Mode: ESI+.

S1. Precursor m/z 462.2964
67.0542 34 C5H7+
81.0697 30 C6H9+
84.0806 19 C5H10N+
93.0697 15 C7H9+
95.0853 26 C7H11+
98.9840 15 H4O4P+
290.2836 60 C20H36N+
308.2940 72 C20H38NO+
444.2862 52 C23H43NO5P+ (loss of H2O)
462.2968 100 precursor
Probably LPE O-18:3, C23H44NO6P, as [M+H]+. Retention time: 174 s.

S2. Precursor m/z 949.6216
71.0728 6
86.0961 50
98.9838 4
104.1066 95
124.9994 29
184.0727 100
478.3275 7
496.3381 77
Fragments with one fitting formula: 104.1066 C5H14NO+, 86.0961 C5H12N+. Retention time: 175 s.

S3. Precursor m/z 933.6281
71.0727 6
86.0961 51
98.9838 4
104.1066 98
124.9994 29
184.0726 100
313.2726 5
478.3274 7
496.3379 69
Fragments with one fitting formula: 104.1066 C5H14NO+, 86.0961 C5H12N+. Retention time: 176 s.

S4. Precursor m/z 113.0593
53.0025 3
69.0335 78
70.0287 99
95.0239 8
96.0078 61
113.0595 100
Ion formula C6H9O2+; adduct and structure open. Retention time: 176 s.

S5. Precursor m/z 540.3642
60.0809 16 C3H10N+
71.0729 6
86.0962 44 C5H12N+
98.9840 4
104.1068 100 C5H14NO+
124.9996 27 C2H6O4P+
184.0730 65 C5H15NO4P+
522.3547 5 C26H53NO7P+ (loss of H2O)
540.3652 32 precursor
C26H55NO8P+; most likely C26H54NO8P as [M+H]+. No structure assigned. Class: Glycerophospholipids. Retention time: 176 s.

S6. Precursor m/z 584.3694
60.0809 14 C3H10N+
71.0729 6
86.0963 33 C5H12N+
98.9840 4
104.1068 100 C5H14NO+
124.9996 18 C2H6O4P+
184.0731 17 C5H15NO4P+
584.3700 14 precursor
Ion formula probably C31H55NO7P+. Class: Glycerophospholipids. Retention time: 173 s.

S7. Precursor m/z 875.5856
69.0698 5 C5H9+
83.0853 4
84.0806 18 C5H10N+
98.9840 6 H4O4P+
155.0099 7 C3H8O5P+
266.2836 72 C18H36N+
284.2941 33 C18H38NO+
364.2597 3
420.2862 20 C21H43NO5P+
438.2966 100 C21H45NO6P+
Ion formula probably C42H89N2O12P2+. Retention time: 177 s.

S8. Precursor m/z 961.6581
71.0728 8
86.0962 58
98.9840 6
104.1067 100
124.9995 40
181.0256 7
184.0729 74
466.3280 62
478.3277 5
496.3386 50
Fragments with one fitting formula: 104.1067 C5H14NO+, 86.0962 C5H12N+. Retention time: 175 s.

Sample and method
Sample origin: Mus musculus
Mass spectrometer: Q Exactive
Study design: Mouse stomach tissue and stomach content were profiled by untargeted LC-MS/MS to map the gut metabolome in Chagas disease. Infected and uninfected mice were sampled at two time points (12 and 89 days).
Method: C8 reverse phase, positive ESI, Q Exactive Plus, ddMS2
Time: 12 days
Stomach position: middle
Material: stomach tissue
Health: uninfected
Study: Mice GIMap Stomach Positive
MassIVE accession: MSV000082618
